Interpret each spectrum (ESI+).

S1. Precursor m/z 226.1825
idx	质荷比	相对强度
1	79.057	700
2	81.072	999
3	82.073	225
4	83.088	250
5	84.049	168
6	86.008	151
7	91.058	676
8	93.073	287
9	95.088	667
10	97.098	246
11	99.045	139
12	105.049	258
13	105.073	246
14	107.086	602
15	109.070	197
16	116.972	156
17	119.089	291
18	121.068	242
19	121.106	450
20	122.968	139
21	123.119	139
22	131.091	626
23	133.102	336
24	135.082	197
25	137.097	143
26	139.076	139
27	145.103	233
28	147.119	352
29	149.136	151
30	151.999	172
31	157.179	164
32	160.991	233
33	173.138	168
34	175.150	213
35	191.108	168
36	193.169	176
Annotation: The ion is C13H24NO2+. A better scan would help confirm this. Some main peaks are unassigned, so the spectrum may be mixed. RT 149 s.

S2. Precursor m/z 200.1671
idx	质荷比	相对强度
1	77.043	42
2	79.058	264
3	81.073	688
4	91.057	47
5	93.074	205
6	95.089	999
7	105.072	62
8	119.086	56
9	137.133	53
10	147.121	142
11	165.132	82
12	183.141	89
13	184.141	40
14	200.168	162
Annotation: Best ion formula, uncertain: C11H22NO2+. Some main peaks are unassigned, so the spectrum may be mixed. RT 147 s.

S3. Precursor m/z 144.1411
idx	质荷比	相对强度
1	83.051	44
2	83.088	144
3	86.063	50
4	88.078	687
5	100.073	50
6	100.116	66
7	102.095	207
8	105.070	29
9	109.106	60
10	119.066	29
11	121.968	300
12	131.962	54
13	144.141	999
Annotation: Likely inorganic or metal-containing ion. A better scan would help confirm this. RT 147 s.

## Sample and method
Organism or sample type: Mus musculus
MS platform: maXis
Preparation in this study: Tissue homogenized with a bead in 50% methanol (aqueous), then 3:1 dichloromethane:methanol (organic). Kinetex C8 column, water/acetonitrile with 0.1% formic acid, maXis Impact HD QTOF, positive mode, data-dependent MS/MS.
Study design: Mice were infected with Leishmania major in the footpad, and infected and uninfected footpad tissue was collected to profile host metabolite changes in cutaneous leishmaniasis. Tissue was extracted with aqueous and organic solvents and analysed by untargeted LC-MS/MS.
Material: ear tissue
Data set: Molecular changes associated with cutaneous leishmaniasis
